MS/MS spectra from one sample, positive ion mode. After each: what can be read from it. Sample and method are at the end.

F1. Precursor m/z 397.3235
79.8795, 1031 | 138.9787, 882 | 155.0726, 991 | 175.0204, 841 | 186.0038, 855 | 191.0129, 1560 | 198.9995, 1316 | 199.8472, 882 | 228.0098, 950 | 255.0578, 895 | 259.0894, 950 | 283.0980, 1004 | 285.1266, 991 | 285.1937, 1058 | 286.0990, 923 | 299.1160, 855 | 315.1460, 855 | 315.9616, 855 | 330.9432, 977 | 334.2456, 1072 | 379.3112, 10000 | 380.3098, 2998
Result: Mass differences fit H2O to 379.3112. Formula candidates: C26H41N2O+ (23% of fragment height). Retention time: 137 s.

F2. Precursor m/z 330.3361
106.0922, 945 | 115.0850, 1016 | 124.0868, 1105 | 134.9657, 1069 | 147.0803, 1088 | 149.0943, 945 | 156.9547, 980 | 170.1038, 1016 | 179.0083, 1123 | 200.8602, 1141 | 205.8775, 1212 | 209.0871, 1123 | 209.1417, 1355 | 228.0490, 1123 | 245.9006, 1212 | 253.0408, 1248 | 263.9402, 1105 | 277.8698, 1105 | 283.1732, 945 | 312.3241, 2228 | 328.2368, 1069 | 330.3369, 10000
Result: Tentative composition C20H44NO2+. Some main peaks are unassigned, so the spectrum may be mixed. Retention time: 377 s.

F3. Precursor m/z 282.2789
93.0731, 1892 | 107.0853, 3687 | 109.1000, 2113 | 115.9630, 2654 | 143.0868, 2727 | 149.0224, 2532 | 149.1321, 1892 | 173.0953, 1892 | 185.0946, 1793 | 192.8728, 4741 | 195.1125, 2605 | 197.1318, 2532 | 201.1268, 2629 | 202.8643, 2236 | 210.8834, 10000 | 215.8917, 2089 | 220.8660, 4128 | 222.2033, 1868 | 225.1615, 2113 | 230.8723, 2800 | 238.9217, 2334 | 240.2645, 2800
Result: Tentative composition C18H36NO+. Some main peaks are unassigned, so the spectrum may be mixed. Retention time: 658 s.

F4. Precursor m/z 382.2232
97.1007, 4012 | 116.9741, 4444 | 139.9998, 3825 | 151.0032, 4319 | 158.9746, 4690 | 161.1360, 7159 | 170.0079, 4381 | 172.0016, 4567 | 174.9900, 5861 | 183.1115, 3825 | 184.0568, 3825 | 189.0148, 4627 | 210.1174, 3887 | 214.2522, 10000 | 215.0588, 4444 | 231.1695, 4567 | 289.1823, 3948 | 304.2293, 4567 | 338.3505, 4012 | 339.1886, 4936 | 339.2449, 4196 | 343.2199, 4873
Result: Tentative composition C20H32NO6+. Retention time: 890 s.

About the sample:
Species: Homo sapiens
MS platform: maXis
Study design: MS/MS data were collected from human stool samples in a time course study.
Method: maXis instrument, MS/MS
Material: stool
Title: Human Stool Study from Human Stool
